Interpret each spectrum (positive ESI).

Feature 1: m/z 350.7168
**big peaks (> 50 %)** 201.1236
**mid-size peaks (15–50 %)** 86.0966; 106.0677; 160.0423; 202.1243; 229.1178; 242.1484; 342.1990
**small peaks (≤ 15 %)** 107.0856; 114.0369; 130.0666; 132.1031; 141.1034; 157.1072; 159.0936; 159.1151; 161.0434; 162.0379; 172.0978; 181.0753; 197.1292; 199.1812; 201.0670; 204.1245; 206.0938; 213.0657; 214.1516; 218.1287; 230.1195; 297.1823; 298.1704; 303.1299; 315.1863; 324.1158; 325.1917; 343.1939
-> By mass alone: 107.0856 C8H11+, 86.0966 C5H12N+. Commonly read as 86.0966 (leucine or isoleucine immonium), though other structures fit. Retention time: 4.5 min.

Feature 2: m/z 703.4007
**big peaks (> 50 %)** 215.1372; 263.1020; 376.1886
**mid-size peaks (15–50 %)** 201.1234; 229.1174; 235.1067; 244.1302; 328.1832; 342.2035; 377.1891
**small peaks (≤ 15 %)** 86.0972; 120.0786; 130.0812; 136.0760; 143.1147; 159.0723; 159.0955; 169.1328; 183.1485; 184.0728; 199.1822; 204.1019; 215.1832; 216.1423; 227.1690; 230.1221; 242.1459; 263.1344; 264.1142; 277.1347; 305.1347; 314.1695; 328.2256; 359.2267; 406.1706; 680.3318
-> C35H55N6O9+; most likely C35H54N6O9 as [M+H]+. No structure assigned. A better scan would help confirm this. Confidence 0.91. Retention time: 4.5 min.

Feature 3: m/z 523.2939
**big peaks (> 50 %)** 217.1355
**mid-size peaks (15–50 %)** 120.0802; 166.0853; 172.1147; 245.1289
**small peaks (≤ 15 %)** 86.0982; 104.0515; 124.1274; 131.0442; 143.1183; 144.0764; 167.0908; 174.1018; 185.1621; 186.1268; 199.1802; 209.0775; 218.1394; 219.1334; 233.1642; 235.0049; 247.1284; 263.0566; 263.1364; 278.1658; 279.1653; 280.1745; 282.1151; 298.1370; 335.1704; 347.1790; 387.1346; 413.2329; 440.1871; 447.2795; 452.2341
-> Fragments: 245.1289 C14H17N2O2+, 217.1355 C10H21N2OS+, 166.0853 C9H12NO2+, 120.0802 C8H10N+. Ion formula probably C26H43N4O5S+. Confidence 0.58. Retention time: 4.6 min.

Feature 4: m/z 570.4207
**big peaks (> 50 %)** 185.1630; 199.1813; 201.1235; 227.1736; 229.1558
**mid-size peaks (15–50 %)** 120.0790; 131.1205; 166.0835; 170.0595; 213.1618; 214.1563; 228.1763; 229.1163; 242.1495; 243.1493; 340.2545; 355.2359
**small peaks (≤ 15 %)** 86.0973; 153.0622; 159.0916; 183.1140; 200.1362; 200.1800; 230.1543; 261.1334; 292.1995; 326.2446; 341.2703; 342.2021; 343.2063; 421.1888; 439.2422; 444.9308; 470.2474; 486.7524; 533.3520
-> Ion formula probably C29H56N5O6+. A better scan would help confirm this. Confidence 0.80. Retention time: 4.6 min.
Structure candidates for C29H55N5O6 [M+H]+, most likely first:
0.09 CC(C)CC(N)C(=O)NC(C(=O)NC(CC(C)C)C(=O)NC(CC(C)C)C(=O)NC(CC(C)C)C(=O)O)C(C)C
0.05 CCC(C)C(N)C(=O)NC(C(=O)NC(C(=O)NC(C(=O)NC(C(=O)O)C(C)C)C(C)CC)C(C)CC)C(C)CC
0.04 CCC(C)C(N)C(=O)NC(C(=O)NC(C(=O)NC(C(=O)NC(C(=O)O)C(C)CC)C(C)CC)C(C)CC)C(C)C
0.03 CCC(C)C(NC(=O)C(N)CC(C)C)C(=O)NC(C(=O)NC(C(=O)NC(C(=O)O)C(C)C)C(C)CC)C(C)CC (in silico)
0.79 something else

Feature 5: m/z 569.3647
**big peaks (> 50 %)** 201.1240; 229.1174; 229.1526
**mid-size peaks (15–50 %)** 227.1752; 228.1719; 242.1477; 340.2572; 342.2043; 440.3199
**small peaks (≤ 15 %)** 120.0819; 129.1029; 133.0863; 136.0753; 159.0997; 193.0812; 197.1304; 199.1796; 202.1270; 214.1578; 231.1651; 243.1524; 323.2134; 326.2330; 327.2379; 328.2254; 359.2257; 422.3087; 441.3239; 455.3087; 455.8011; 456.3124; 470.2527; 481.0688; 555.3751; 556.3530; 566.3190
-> Ion formula probably C27H49N6O7+. A better scan would help confirm this. Confidence 0.80. Retention time: 4.6 min.

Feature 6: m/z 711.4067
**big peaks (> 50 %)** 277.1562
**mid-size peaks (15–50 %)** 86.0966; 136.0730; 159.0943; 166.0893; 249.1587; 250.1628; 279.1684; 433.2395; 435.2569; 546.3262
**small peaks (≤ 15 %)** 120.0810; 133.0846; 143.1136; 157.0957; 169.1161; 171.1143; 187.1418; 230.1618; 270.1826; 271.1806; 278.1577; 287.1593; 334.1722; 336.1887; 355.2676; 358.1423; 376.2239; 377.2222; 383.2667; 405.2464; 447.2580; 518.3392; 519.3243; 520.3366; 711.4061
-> C37H55N6O8+; most likely C37H54N6O8 as [M+H]+. No structure assigned. A better scan would help confirm this. Confidence 0.78. Retention time: 4.6 min.

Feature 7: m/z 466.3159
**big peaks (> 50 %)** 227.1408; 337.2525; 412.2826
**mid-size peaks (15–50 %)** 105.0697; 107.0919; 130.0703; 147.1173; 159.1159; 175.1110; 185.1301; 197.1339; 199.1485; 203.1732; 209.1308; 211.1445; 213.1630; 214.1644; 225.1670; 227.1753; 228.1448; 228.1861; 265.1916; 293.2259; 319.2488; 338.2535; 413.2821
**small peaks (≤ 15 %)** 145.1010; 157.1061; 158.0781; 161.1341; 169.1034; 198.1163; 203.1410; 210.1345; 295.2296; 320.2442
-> Ion formula probably C26H44NO6+. This ion alone may not settle the call. Retention time: 5.1 min.

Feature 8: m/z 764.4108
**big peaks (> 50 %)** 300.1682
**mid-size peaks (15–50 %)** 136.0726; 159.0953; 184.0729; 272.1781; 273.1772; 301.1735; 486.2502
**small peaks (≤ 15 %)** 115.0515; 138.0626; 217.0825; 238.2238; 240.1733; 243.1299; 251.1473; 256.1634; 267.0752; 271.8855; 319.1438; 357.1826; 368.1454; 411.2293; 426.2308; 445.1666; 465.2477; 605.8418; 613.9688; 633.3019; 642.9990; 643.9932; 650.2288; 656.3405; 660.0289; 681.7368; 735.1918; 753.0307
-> Fragments: 465.2477 C26H33N4O4+, 368.1454 C17H18N7O3+, 267.0752 C15H11N2O3+, 217.0825 C9H9N6O+. Ion formula probably C43H54N7O6+. Confidence 0.58. Retention time: 5.4 min.

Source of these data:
Sample origin: Homo sapiens
MS platform: maXis
This injection: clinical group: cystic fibrosis; method: Bruker maXis Impact II, C18 reversed-phase LC-MS/MS; material: sputum; extract: ethyl acetate and methanol
Project: Longitudinal CF Sputum Samples
Accession: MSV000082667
